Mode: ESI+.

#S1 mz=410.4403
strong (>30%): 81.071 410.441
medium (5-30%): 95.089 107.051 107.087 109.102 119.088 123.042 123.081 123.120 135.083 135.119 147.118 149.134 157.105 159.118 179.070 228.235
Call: Fragments with one fitting formula: 159.118 C12H15+, 109.102 C8H13+, 107.087 C8H11+. RT = 632 s

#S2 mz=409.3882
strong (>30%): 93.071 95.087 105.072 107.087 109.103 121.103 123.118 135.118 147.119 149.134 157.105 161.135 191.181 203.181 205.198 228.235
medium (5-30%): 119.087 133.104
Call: Fragments with one fitting formula: 149.134 C11H17+, 135.118 C10H15+, 123.118 C9H15+, 119.087 C9H11+, 107.087 C8H11+, 95.087 C7H11+. RT = 630 s

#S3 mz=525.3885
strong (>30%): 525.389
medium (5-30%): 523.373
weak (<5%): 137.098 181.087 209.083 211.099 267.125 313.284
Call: Fragments with one fitting formula: 137.098 C9H13O+. Ranked ion formulas (unconfirmed): C29H53N2O6+ 0.28. RT = 509 s

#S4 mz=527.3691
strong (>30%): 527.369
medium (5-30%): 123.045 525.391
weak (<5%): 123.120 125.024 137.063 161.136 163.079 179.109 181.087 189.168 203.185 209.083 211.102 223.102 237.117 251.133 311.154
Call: Fragments with one fitting formula: 123.045 C7H7O2+. RT = 524 s

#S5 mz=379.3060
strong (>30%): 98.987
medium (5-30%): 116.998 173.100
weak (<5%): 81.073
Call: Tentative composition C20H43O6+. The call may need more than this one scan. Some main peaks are unassigned, so the spectrum may be mixed. RT = 581 s

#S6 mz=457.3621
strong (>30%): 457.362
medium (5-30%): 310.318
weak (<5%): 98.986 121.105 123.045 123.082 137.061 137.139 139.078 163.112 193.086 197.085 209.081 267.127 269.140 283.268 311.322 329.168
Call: Fragments with one fitting formula: 137.061 C8H9O2+, 123.045 C7H7O2+. RT = 484 s

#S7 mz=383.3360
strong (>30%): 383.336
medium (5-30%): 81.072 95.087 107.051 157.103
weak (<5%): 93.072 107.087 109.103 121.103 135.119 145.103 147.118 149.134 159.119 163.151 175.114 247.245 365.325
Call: Mass differences fit H2O to 365.325. RT = 606 s

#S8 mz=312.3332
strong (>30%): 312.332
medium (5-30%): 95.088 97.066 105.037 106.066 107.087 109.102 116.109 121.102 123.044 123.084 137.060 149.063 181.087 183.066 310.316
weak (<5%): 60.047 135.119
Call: Fragments with one fitting formula: 109.102 C8H13+, 106.066 C7H8N+. RT = 575 s

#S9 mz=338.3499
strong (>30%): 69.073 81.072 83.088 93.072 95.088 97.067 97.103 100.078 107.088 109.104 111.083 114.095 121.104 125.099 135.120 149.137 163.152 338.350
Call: Unassigned. RT = 551 s

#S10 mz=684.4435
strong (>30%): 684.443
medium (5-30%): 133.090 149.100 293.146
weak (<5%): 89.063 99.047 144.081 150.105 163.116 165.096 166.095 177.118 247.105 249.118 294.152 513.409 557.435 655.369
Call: Fragments with one fitting formula: 144.081 C10H10N+. RT = 594 s

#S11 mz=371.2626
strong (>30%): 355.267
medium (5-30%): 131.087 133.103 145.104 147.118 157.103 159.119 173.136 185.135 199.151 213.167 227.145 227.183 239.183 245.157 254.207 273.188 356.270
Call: Fragments with one fitting formula: 157.103 C12H13+, 133.103 C10H13+, 131.087 C10H11+. Ranked ion formulas (unconfirmed): C21H39O3S+ 0.12. RT = 310 s

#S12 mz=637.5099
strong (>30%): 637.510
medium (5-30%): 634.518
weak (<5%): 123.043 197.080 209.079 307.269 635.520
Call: Reads as inorganic or metal-containing ion. Estimated probability 0.80. RT = 656 s

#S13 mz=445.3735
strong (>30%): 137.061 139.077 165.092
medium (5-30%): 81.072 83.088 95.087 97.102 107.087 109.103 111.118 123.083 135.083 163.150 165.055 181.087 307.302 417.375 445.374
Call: Fragments with one fitting formula: 163.150 C12H19+, 137.061 C8H9O2+, 111.118 C8H15+, 97.102 C7H13+. RT = 604 s

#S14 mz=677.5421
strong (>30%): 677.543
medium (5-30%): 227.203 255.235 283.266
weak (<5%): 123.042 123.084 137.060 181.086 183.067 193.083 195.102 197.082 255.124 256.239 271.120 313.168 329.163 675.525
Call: No confident match or formula. RT = 649 s

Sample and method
Source: Homo sapiens
Mass spectrometer: maXis
Study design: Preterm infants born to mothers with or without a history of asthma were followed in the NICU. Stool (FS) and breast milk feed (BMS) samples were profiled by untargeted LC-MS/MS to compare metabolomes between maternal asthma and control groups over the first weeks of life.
Clinical group: preterm infant
Method: C18 RP-UHPLC, positive mode, Bruker maXis
Material: infant stool
Project: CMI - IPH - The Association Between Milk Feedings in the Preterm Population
Keywords: human, preterm infant, breastmilk, fecal, IPH
MassIVE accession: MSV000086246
